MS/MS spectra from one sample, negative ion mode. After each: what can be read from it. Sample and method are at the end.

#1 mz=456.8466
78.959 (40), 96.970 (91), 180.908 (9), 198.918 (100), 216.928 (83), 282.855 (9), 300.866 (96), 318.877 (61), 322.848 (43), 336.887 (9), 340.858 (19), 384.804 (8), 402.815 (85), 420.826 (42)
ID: Reads as inorganic or metal-containing ion. (p = 0.80).

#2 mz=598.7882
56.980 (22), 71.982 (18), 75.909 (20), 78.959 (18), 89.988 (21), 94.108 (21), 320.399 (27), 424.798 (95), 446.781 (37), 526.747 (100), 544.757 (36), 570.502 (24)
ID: Reads as inorganic or metal-containing ion. (p = 0.80).

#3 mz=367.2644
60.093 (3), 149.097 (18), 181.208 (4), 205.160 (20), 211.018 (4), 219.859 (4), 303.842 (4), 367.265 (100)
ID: Tentative composition C25H35O2-. (p = 0.66).
Peaks: m/z 149.097 C10H13O-; m/z 205.160 C14H21O-; m/z 367.265 C25H35O2- precursor
Ranked candidates for C25H36O2 [M-H]-: 0.22 CCc1cc(Cc2cc(C(C)(C)C)cc(C(C)(C)C)c2O)cc(CC)c1O; 0.07 CC(C)(C)c1cc(Cc2cccc(C(C)(C)C)c2O)c(O)c(C(C)(C)C)c1; 0.06 CC(C)C1=CC=C(C(=O)CCc2cc(C(C)(C)C)c(O)c(C(C)(C)C)c2)C1; 0.05 CC(C)(C)c1cccc(Cc2cc(C(C)(C)C)c(O)c(C(C)(C)C)c2)c1O; 0.60 other

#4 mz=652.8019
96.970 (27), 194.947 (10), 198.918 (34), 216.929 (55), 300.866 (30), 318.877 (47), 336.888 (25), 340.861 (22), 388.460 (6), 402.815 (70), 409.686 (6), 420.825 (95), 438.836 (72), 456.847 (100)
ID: Reads as inorganic or metal-containing ion. (p = 0.80).

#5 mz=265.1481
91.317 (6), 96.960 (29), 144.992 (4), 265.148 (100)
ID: [M-H]- of C12H26O4S; probably Dodecyl sulfate, CCCCCCCCCCCCOS(=O)(=O)O or a near isomer. Class: Organic sulfuric acids and derivatives. (p = 0.77).
Peaks: m/z 96.960 HO4S-; m/z 265.148 C12H25O4S- precursor
Ranked candidates for C12H26O4S [M-H]-: 0.77 Dodecyl sulfate, CCCCCCCCCCCCOS(=O)(=O)O; 0.23 other

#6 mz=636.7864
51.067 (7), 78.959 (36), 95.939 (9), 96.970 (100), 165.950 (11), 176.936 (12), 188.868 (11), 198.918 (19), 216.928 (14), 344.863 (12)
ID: Reads as inorganic or metal-containing ion. (p = 0.80).

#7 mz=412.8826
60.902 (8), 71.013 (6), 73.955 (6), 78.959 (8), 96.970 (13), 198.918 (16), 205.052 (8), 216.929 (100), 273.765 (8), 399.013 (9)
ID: Reads as inorganic or metal-containing ion. (p = 0.80).

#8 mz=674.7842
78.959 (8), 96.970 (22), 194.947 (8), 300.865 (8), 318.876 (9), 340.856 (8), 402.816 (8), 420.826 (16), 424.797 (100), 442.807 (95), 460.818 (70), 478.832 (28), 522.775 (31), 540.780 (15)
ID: Reads as inorganic or metal-containing ion. (p = 0.80).

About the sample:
Sample origin: Homo sapiens
Acquired on: Thermo Q Exactive Orbitrap
Strain: LNCaP AI
Extract: butanol-methanol (1:1)
Material: LNCaP AI cells
Method: negative polarity, reversed-phase C18
Run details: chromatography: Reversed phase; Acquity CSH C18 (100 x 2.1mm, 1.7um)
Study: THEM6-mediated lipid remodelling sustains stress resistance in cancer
